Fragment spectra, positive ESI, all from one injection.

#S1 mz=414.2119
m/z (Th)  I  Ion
112.112  4970
191.070  5200  C11H11O3+
245.117  4996
259.133  5077
273.113  10000
287.128  6505  C17H19O4+
301.144  5017  C18H21O4+
305.139  6633  C17H21O5+
319.154  7310  C18H23O5+
329.175  5592
347.149  7204  C19H23O6+
361.202  8627
365.160  8163  C19H25O7+
379.176  6436  C20H27O7+
Result: The ion is C20H32NO8+. Eluted at 480 s.

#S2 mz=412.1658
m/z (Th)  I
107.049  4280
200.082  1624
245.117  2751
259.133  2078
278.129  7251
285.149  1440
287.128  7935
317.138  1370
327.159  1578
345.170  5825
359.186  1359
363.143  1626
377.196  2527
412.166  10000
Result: Low-mass fragments fit 107.049 C7H7O+. Eluted at 482 s.

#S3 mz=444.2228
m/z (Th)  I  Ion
109.065  5884  C7H9O+
257.118  5342
271.134  5679
285.113  5332
289.144  5737
299.129  6108  C18H19O4+
317.140  8955
331.155  6011  C19H23O5+
335.150  6592
345.134  5659  C19H21O6+
349.166  7319  C19H25O6+
377.160  10000  C20H25O7+
395.172  8384
409.185  5601
Result: C21H34NO9+; most likely C21H30O9 as [M+NH4]+. No structure assigned. Eluted at 484 s.

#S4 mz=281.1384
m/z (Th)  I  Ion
99.044  7070  C5H7O2+
109.065  3997  C7H9O+
137.060  3213  C8H9O2+
151.075  5400  C9H11O2+
153.055  2544  C8H9O3+
157.101  2214  C12H13+
161.096  2722  C11H13O+
175.112  2590  C12H15O+
189.091  3840  C12H13O2+
203.107  5923  C13H15O2+
221.117  3191  C13H17O3+
231.102  9346  C14H15O3+
249.112  10000  C14H17O4+
267.123  4724  C14H19O5+
Result: C15H21O5+; most likely C15H20O5 as [M+H]+. No structure assigned. Eluted at 485 s.

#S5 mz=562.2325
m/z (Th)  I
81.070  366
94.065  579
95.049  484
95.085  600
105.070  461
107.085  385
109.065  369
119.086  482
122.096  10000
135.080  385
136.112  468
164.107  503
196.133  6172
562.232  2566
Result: Ranked ion formulas (unconfirmed): C21H40NO16+, score 0.29. Low-mass fragments fit 164.107 C10H14NO+, 122.096 C8H12N+, 95.085 C7H11+, 94.065 C6H8N+. Eluted at 487 s.

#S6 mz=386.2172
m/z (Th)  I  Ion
134.081  6553  C5H12NO3+
179.107  7124  C11H15O2+
203.107  6128  C13H15O2+
221.117  10000  C13H17O3+
231.102  4250
253.143  6128  C14H21O4+
273.149  4348  C17H21O3+
277.107  4717
291.123  4822  C16H19O5+
291.159  4937  C17H23O4+
319.154  5962  C18H23O5+
337.128  6250
337.165  5308  C18H25O6+
351.181  5332  C19H27O6+
Result: Tentative composition C19H32NO7+. Eluted at 489 s.

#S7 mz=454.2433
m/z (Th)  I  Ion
105.070  6226  C8H9+
107.086  3879  C8H11+
138.128  10000
188.107  3972  C12H14NO+
327.159  4487  C20H23O4+
341.175  4778  C21H25O4+
359.148  4846  C20H23O6+
359.186  5640  C21H27O5+
377.159  4097  C20H25O7+
387.181  6177  C22H27O6+
401.194  4570
405.146  4663
419.167  3823
419.214  5435
Result: Tentative composition C23H36NO8+. Eluted at 491 s.

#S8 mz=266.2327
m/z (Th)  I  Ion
97.101  788  C7H13+
101.096  471  C6H13O+
115.112  7319  C7H15O+
117.091  4382  C6H13O2+
171.081  789
173.154  10000  C10H21O2+
199.076  320
217.086  245
231.101  260
234.149  294
235.097  234
249.152  295
249.206  5645  C13H29O4+
Result: [M+NH4]+ of C13H28O4; best candidate, uncertain: Tri(propylene glycol) butyl ether, CCCCOCC(C)OCC(C)OCC(C)O. Eluted at 494 s.
Candidates for C13H28O4 [M+NH4]+, with the chance of each: Tri(propylene glycol) butyl ether, CCCCOCC(C)OCC(C)OCC(C)O, p=70%; 3-[3-(3-butoxypropoxy)propoxy]propan-1-ol, CCCCOCCCOCCCOCCCO, p=8%; other, p=22%

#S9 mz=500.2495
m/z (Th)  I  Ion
95.086  1342  C7H11+
107.086  1755  C8H11+
109.065  1584  C7H9O+
119.086  1427  C9H11+
121.101  1630  C9H13+
126.022  5049
133.101  1299  C10H13+
161.133  1375  C12H17+
201.164  2443  C15H21+
208.064  1842
215.180  1544  C16H23+
321.258  1406
339.268  2347
464.284  10000
Result: C24H38NO10+; most likely C24H34O10 as [M+NH4]+. No structure assigned. This scan alone may not settle the call. Eluted at 496 s.

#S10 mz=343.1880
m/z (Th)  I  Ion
83.086  3936  C6H11+
89.060  1176  C4H9O2+
98.984  10000  H4O4P+
101.096  3203  C6H13O+
125.000  3254  C2H6O4P+
143.010  7554  C2H8O5P+
145.122  244
169.026  533  C4H10O5P+
187.037  760  C4H12O6P+
199.073  2275  C6H16O5P+
225.089  237
243.099  7051  C8H20O6P+
299.162  257
343.189  942  precursor
Result: [M+H]+ of C14H31O7P; best candidate, uncertain: bis(2-butoxyethyl) 2-hydroxyethyl phosphate, CCCCOCCOP(=O)(OCCO)OCCOCCCC. Eluted at 498 s.
Candidates for C14H31O7P [M+H]+, with the chance of each: bis(2-butoxyethyl) 2-hydroxyethyl phosphate, CCCCOCCOP(=O)(OCCO)OCCOCCCC, p=63%; CCCCOCCOCCOP(=O)(O)OCCOCCCC (in silico), p=5%; other, p=32%

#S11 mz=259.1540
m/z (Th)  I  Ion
93.070  803  C7H9+
95.086  825  C7H11+
107.086  1245  C8H11+
121.101  1716  C9H13+
131.086  991  C10H11+
133.101  767  C10H13+
139.112  1366  C9H15O+
149.096  2522  C10H13O+
167.107  10000  C10H15O2+
177.091  1375  C11H13O2+
195.102  2603  C11H15O3+
209.154  743
213.112  2986  C11H17O4+
227.128  850  C12H19O4+
Result: [M+H]+ of C13H22O5; a weak lead is dimethyl 4-oxoundecanedioate, COC(=O)CCCCCCC(=O)CCC(=O)OC or something close to it. Eluted at 500 s.
Candidates for C13H22O5 [M+H]+, with the chance of each: dimethyl 4-oxoundecanedioate, COC(=O)CCCCCCC(=O)CCC(=O)OC, p=14%; other, p=86%

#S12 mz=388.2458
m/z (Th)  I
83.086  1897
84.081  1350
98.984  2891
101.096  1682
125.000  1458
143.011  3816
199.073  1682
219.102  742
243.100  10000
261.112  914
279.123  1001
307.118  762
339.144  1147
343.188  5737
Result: Reads as calcium adduct ion (CaC15H39N3O4Na+). Eluted at 501 s.

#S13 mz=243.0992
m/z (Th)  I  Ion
95.086  3088  C7H11+
105.070  2871  C8H9+
107.086  3066  C8H11+
109.065  2561  C7H9O+
123.080  3228  C8H11O+
123.117  2961  C9H15+
133.101  3894  C10H13+
147.117  7251  C11H15+
151.112  3252  C10H15O+
165.127  6304
175.112  3889  C12H15O+
179.107  3022  C11H15O2+
183.047  3030
193.122  10000
Result: Tentative composition C13H16NaO3+. Another ion of the same compound would help confirm this. Eluted at 502 s.

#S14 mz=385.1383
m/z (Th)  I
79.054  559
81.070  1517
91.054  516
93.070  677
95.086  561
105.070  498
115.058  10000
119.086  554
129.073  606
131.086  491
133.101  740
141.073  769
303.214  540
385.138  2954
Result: Low-mass fragments fit 133.101 C10H13+, 119.086 C9H11+, 95.086 C7H11+, 93.070 C7H9+, 91.054 C7H7+, 81.070 C6H9+, 79.054 C6H7+. Eluted at 503 s.

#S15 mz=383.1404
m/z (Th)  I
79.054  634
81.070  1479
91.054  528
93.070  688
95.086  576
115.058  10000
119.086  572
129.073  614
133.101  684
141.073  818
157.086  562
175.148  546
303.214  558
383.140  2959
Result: Low-mass fragments fit 157.086 C8H13O3+, 133.101 C10H13+, 119.086 C9H11+, 95.086 C7H11+, 93.070 C7H9+, 91.054 C7H7+, 81.070 C6H9+, 79.054 C6H7+. Eluted at 503 s.

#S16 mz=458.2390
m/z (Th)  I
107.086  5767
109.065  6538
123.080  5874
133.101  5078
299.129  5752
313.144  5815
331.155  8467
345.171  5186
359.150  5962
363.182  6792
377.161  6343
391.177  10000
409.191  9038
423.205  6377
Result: C22H36NO9+; most likely C22H32O9 as [M+NH4]+. No structure assigned. Eluted at 505 s.

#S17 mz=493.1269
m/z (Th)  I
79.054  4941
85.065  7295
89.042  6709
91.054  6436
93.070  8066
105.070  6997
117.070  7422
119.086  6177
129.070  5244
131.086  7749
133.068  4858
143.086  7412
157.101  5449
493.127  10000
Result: Ranked ion formulas (unconfirmed): C22H25N2O9S+, score 0.11. Low-mass fragments fit 157.101 C12H13+, 143.086 C11H11+, 131.086 C10H11+, 129.070 C10H9+, 119.086 C9H11+, 117.070 C9H9+, 105.070 C8H9+, 93.070 C7H9+, 91.054 C7H7+, 85.065 C5H9O+, 79.054 C6H7+. Eluted at 506 s.

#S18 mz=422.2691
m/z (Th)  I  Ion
81.070  506  C6H9+
85.065  4656  C5H9O+
109.065  944  C7H9O+
158.096  504  C11H12N+
169.086  506  C9H13O3+
178.086  693  C10H12NO2+
187.135  385
220.133  513  C13H18NO2+
272.165  497  C17H22NO2+
288.160  308  C17H22NO3+
306.170  2367
354.243  762  C23H32NO2+
390.228  1943
422.269  10000  precursor
Result: Tentative composition C27H36NO3+. Eluted at 507 s.

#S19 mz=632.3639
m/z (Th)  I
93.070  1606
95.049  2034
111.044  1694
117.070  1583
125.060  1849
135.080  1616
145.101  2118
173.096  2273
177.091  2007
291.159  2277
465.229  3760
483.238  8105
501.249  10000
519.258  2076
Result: Low-mass fragments fit 145.101 C11H13+, 135.080 C9H11O+, 125.060 C7H9O2+, 117.070 C9H9+, 111.044 C6H7O2+, 95.049 C6H7O+, 93.070 C7H9+. Eluted at 508 s.

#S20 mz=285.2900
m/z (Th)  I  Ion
95.086  583  C7H11+
105.070  464  C8H9+
119.086  468  C9H11+
121.065  531
133.101  466  C10H13+
147.117  572  C11H15+
161.060  1217
165.091  422
193.086  1737
193.122  453
207.138  541
221.081  463
240.232  10000  C15H30NO+
285.290  5000  precursor
Result: Likely N-[3-(Dimethylamino)propyl]dodecanamide, CCCCCCCCCCCC(=O)NCCCN(C)C or a close isomer (C17H36N2O, [M+H]+). Eluted at 509 s.
Candidates for C17H36N2O [M+H]+, with the chance of each: N-[3-(Dimethylamino)propyl]dodecanamide, CCCCCCCCCCCC(=O)NCCCN(C)C, p=16%; other, p=84%

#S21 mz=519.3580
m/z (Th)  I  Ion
214.159  2153  C15H20N+
216.175  201
228.175  226
229.183  1338  C16H23N+•
256.206  930  C18H26N+
324.269  443  C23H34N+
475.369  10000  C32H47N2O+
519.358  5293  precursor
Result: C33H47N2O3+; most likely C33H46N2O3 as [M+H]+. No structure assigned. Eluted at 510 s.

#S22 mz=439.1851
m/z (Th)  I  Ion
123.080  856  C8H11O+
243.114  1055  C14H15N2O2+
305.129  1366  C19H17N2O2+
311.138  1266
323.139  7275  C19H19N2O3+
337.155  1489  C20H21N2O3+
347.142  1293
361.156  3005
365.150  10000  C21H21N2O4+
389.153  949
397.176  3594  C22H25N2O5+
407.161  1632  C23H23N2O5+
421.176  1960  C24H25N2O5+
439.186  2129  precursor
Result: C24H27N2O6+; most likely C24H26N2O6 as [M+H]+. No structure assigned. Eluted at 514 s.

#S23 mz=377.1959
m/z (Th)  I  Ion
85.065  4143  C5H9O+
107.086  3862  C8H11+
109.065  3140  C7H9O+
119.086  3667  C9H11+
225.128  3113  C16H17O+
238.217  3159
248.165  5508
285.149  3489  C18H21O3+
299.164  5176  C19H23O3+
327.159  4133  C20H23O4+
332.222  10000
345.170  4153  C20H25O5+
359.186  4192  C21H27O5+
377.196  5913  precursor
Result: The ion is C21H29O6+. Eluted at 515 s.

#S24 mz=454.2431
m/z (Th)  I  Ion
95.049  6013  C6H7O+
105.070  6172  C8H9+
107.085  5869  C8H11+
109.065  5904  C7H9O+
133.101  5854  C10H13+
145.101  6455  C11H13+
281.154  6281
299.165  6157
327.160  7820  C20H23O4+
341.176  6107  C21H25O4+
359.186  8550  C21H27O5+
387.181  9752  C22H27O6+
405.197  8396
419.208  10000  C23H31O7+
Result: C23H36NO8+; most likely C23H32O8 as [M+NH4]+. No structure assigned. This scan alone may not settle the call. Eluted at 516 s.

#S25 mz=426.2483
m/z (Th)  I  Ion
93.070  4385  C7H9+
271.133  4648
285.149  4258
299.128  4915
317.139  5063
331.154  5884  C19H23O5+
349.165  4099  C19H25O6+
359.149  6484
359.187  5127
377.159  7178
377.197  10000
391.174  4873
391.213  4302
409.184  4541
Result: C22H36NO7+; most likely C22H32O7 as [M+NH4]+. No structure assigned. Eluted at 517 s.

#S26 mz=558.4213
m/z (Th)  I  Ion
81.070  266
93.070  298
95.049  270
97.065  464  C6H9O+
99.080  478  C6H11O+
101.096  443  C6H13O+
107.085  343
109.065  277
115.075  1689  C6H11O2+
117.091  10000  C6H13O2+
123.080  320
175.133  4138  C9H19O3+
233.175  1682  C12H25O4+
291.217  353
Result: [M+NH4]+ of C27H56O10; best candidate, uncertain: PPG (9), CC(O)COC(C)COC(C)COC(C)COC(C)COC(C)COC(C)COC(C)COC(C)CO. Eluted at 518 s.
Candidates for C27H56O10 [M+NH4]+, with the chance of each: PPG (9), CC(O)COC(C)COC(C)COC(C)COC(C)COC(C)COC(C)COC(C)COC(C)CO, p=65%; other, p=35%

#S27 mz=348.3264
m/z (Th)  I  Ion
91.054  4155  C7H7+
179.107  185
189.091  225
207.102  389
211.076  1337
221.117  186
235.096  288
239.127  326
256.229  323
256.264  2308  C16H34NO+
267.123  480
271.097  2896
299.151  222
348.327  10000  precursor
Result: C23H42NO+; most likely C23H42NO as [M]+. No structure assigned. Likely class: Benzene and substituted derivatives. Eluted at 520 s.
Candidates for C23H42NO [M]+, with the chance of each: C[N+](C)(CCCCCCCCCCCCCCO)Cc1ccccc1 (in silico), p=10%; other, p=90%

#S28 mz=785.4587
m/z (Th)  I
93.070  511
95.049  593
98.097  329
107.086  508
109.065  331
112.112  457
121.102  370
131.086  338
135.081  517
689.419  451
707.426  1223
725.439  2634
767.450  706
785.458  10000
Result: Mass differences fit H2O to 767.450, C2H4O2 to 725.439. Low-mass fragments fit 135.081 C9H11O+, 131.086 C10H11+, 121.102 C9H13+, 112.112 C7H14N+, 107.086 C8H11+, 98.097 C6H12N+, 95.049 C6H7O+, 93.070 C7H9+. Eluted at 527 s.

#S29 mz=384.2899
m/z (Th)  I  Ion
93.070  826  C7H9+
95.049  713  C6H7O+
95.086  660  C7H11+
97.065  468  C6H9O+
109.065  492  C7H9O+
111.080  2006  C7H11O+
139.075  5400  C8H11O2+
171.102  5166
214.159  522  C15H20N+
229.182  880  C16H23N+•
317.175  488
335.149  503
367.175  511
384.290  10000  precursor
Result: Tentative composition C25H38NO2+. Eluted at 528 s.

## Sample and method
Mass spectrometer: Q Exactive
Study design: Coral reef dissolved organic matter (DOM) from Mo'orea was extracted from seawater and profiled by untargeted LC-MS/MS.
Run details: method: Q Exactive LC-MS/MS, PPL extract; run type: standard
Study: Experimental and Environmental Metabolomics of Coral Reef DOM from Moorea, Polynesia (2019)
